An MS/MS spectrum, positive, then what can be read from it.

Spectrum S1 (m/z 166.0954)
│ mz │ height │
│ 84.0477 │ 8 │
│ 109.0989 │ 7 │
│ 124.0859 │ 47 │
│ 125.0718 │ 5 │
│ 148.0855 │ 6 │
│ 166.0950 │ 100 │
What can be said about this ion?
Tentative composition C6H13N3NaO+. A better scan would help confirm this. (p = 0.53). Observed at 506 s.
Peak assignments: 124.0859 C6H10N3+ (H3NaO lost); 166.0950 C6H13N3NaO+ precursor

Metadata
Organism: Homo sapiens
Mass spectrometer: maXis
Preparation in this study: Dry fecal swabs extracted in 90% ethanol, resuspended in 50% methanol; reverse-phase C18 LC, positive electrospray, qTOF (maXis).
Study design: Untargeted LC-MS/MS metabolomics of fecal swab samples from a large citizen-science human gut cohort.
Material: feces
Extract: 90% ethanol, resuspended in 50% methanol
Title: AmericanGut3K dataset
Tags: Fecal
